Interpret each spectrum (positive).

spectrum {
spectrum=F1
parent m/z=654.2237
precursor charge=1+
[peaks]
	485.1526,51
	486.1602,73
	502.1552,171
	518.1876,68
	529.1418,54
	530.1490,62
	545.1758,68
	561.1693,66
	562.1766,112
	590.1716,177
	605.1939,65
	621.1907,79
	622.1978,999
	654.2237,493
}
Losses from the precursor: CH4O to 622.1978. Ranked ion formulas (unconfirmed): C26H40NO18+, score 0.80. Assuming C26H40NO18+: fragments: 622.1978 C25H36NO17+, 590.1716 C24H32NO16+, 562.1766 C23H32NO15+, 529.1418 C19H29O17+, 518.1876 C22H32NO13+, 502.1552 C21H28NO13+, 486.1602 C21H28NO12+. tR 3.9 min.

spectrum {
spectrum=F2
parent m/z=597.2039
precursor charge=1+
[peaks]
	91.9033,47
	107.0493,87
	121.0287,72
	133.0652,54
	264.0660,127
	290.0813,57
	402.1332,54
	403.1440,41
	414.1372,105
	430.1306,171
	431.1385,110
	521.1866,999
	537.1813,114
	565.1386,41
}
Losses from the precursor: C2H4O2 to 537.1813. Small ions: 107.0493 C7H7O+. Ranked ion formulas (unconfirmed): C25H33N4O13+, score 0.10. tR 3.9 min.

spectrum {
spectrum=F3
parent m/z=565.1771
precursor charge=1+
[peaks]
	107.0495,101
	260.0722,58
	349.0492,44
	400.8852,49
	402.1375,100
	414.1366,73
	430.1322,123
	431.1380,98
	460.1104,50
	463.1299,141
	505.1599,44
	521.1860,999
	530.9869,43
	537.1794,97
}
Losses from the precursor: CO2 to 521.1860. Small ions: 107.0495 C7H7O+. tR 4.0 min.

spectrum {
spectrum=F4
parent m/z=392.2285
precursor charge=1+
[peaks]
	113.0598,999 (C6H9O2+)
	149.0236,258 (C8H5O3+)
	150.0268,105
	351.1465,47
}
[M+NH4]+ of C18H30O8; best candidate, uncertain: C=C(C)C(=O)OCCOCCOCCOCCOCCOC(=O)C(=C)C. Estimated probability 0.69. tR 4.0 min.
Ranked candidates for C18H30O8 [M+NH4]+: C=C(C)C(=O)OCCOCCOCCOCCOCCOC(=O)C(=C)C: 0.69 | not listed: 0.31

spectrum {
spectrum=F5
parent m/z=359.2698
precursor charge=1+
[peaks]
	93.0700,32 (C7H9+)
	95.0856,39 (C7H11+)
	105.0700,40 (C8H9+)
	109.1013,440 (C8H13+)
	119.0859,31 (C9H11+)
	133.1014,61 (C10H13+)
	145.1012,31 (C11H13+)
	155.1066,30 (C9H15O2+)
	161.0964,98 (C11H13O+)
	189.0905,57 (C12H13O2+)
	289.0979,135
	341.2115,31
	341.2584,74 (C22H33N2O+)
	359.2698,999 (C22H35N2O2+ (precursor))
}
Ion formula probably C22H35N2O2+. Estimated probability 0.81. tR 4.1 min.
Ranked candidates for C22H34N2O2 [M+H]+: CC(CO)C1CCC2C3CCC4C(=[N+]=[N-])C(=O)CCC4(C)C3CCC12C: 0.31 | [C-]#[N+]C(C)(C)C1CCC(C)(C2CCC(C)(NC=O)C3CCC(C)=CC32)O1: 0.07 | CC(CO)C1CCC2C3CCC45C(C(=O)CCC4(C)C3CCC12C)[N+]5=[N-]: 0.04 | not listed: 0.58

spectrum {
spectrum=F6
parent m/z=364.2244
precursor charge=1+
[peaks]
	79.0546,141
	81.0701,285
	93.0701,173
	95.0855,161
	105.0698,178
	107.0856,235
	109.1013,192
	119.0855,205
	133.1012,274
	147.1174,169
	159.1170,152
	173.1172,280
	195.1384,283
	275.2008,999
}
Small ions: 173.1172 C9H17O3+, 159.1170 C12H15+, 147.1174 C11H15+, 133.1012 C10H13+, 119.0855 C9H11+, 109.1013 C8H13+, 107.0856 C8H11+, 105.0698 C8H9+, 95.0855 C7H11+, 93.0701 C7H9+, 81.0701 C6H9+, 79.0546 C6H7+. Ranked ion formulas (unconfirmed): C19H30N3O4+, score 0.18. tR 4.2 min.

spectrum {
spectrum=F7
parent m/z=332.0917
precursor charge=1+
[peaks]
	149.0599,242
	262.0854,55
	290.0815,999 (C18H12NO3+)
	300.1425,159
	332.0921,291 (C20H14NO4+ (precursor))
}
Ion formula probably C20H14NO4+. Estimated probability 0.78. tR 4.2 min.

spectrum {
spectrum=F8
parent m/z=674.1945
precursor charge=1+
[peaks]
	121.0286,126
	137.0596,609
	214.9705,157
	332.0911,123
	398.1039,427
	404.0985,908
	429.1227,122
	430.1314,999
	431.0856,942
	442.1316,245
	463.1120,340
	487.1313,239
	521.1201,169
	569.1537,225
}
Ranked ion formulas (unconfirmed): C29H40NO13S2+, score 0.67. Assuming C29H40NO13S2+: assigned ions: 569.1537 C26H33O10S2+, 487.1313 C18H31O11S2+, 442.1316 C23H24NO6S+, 431.0856 C14H23O13S+, 429.1227 C19H25O9S+, 332.0911 C20H14NO4+, 137.0596 C8H9O2+, 121.0286 C7H5O2+. tR 4.4 min.

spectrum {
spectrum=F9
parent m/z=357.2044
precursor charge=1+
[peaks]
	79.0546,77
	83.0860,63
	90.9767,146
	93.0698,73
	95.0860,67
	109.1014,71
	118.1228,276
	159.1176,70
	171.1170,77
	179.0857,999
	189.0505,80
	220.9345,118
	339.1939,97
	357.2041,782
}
Small ions: 171.1170 C13H15+, 159.1176 C12H15+, 118.1228 C6H16NO+, 109.1014 C8H13+, 95.0860 C7H11+, 93.0698 C7H9+, 83.0860 C6H11+, 79.0546 C6H7+. tR 4.4 min.

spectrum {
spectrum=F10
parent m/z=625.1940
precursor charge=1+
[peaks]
	121.0286,178 (C7H5O2+)
	137.0598,999 (C8H9O2+)
	388.1217,287 (C26H16N2O2+•)
	429.1227,149 (C28H17N2O3+)
	431.1388,584 (C28H19N2O3+)
	457.1189,178 (C29H17N2O4+)
	489.1459,235 (C30H21N2O5+)
	505.1549,253 (C34H21N2O3+)
	506.1622,181 (C31H24NO6+)
	533.1484,247 (C35H21N2O4+)
	534.1584,160 (C35H22N2O4+•)
	557.1484,165 (C37H21N2O4+)
	565.1754,235 (C36H25N2O5+)
	593.1719,404 (C37H25N2O6+)
}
Likely formula C38H28N2O7 ([M+H]+, ion C38H29N2O7+). Estimated probability 0.89. tR 4.4 min.
Ranked candidates for C38H28N2O7 [M+H]+: COC(c1ccc(O)cc1)C1(OC)C(=O)C(=C2C(=O)C(=Cc3ccc(O)cc3O)c3[nH]c4ccccc4c32)c2c1[nH]c1ccccc21 (in silico): 0.11 | COC(c1ccc(O)cc1)C1(OC)C(=O)C(=C2C(=O)C(=Cc3ccc(O)c(O)c3)c3[nH]c4ccccc4c32)c2c1[nH]c1ccccc21 (in silico): 0.03 | not listed: 0.86

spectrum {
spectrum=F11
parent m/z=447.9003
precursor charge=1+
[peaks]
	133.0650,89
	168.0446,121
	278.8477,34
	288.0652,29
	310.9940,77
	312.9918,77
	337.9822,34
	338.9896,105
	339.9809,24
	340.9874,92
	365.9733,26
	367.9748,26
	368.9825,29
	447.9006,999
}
Unassigned. tR 4.4 min.

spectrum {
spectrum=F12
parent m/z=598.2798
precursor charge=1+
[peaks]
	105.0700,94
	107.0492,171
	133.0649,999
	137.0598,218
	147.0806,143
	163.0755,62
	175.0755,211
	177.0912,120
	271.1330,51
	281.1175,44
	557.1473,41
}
Small ions: 107.0492 C7H7O+, 105.0700 C8H9+. Ranked ion formulas (unconfirmed): C36H40NO7+, score 0.45. tR 4.5 min.

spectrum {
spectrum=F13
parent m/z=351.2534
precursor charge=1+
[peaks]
	79.0545,270 (C6H7+)
	93.0700,423 (C7H9+)
	105.0700,421 (C8H9+)
	107.0857,334 (C8H11+)
	119.0857,424 (C9H11+)
	121.1013,313 (C9H13+)
	133.0649,285 (C9H9O+)
	133.1013,475 (C10H13+)
	135.1168,400 (C10H15+)
	147.1170,469 (C11H15+)
	161.1326,386 (C12H17+)
	241.1953,358 (C18H25+)
	259.2060,999 (C18H27O+)
	351.2522,383 (C21H35O4+ (precursor))
}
Likely formula C21H34O4 ([M+H]+, ion C21H35O4+). Estimated probability 0.92. tR 4.5 min.

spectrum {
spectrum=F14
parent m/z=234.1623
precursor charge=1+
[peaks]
	81.0702,138 (C6H9+)
	83.0858,333 (C6H11+)
	95.0857,91 (C7H11+)
	97.0650,98 (C6H9O+)
	97.1013,253 (C7H13+)
	100.0759,119 (C5H10NO+)
	107.0857,115 (C8H11+)
	111.0806,109 (C7H11O+)
	114.0916,97 (C6H12NO+)
	121.1013,107 (C9H13+)
	163.1483,355
	181.1588,192
	198.1855,225 (C12H24NO+)
	234.1623,999 (C12H25ClNO+ (precursor))
}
Ion formula probably C12H25ClNO+. Estimated probability 0.79. tR 4.6 min.

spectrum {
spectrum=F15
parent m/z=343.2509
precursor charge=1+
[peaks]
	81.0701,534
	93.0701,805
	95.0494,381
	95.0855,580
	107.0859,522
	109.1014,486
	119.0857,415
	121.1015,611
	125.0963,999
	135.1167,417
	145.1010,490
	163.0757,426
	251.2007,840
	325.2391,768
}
Small ions: 135.1167 C10H15+, 125.0963 C8H13O+, 121.1015 C9H13+, 119.0857 C9H11+, 109.1014 C8H13+, 107.0859 C8H11+, 95.0855 C7H11+, 95.0494 C6H7O+, 93.0701 C7H9+, 81.0701 C6H9+. tR 4.6 min.

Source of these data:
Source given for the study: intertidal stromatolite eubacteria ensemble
MS platform: Q Exactive
Preparation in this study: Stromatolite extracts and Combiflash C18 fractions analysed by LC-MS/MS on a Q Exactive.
Setting: intertidal pool
Dataset: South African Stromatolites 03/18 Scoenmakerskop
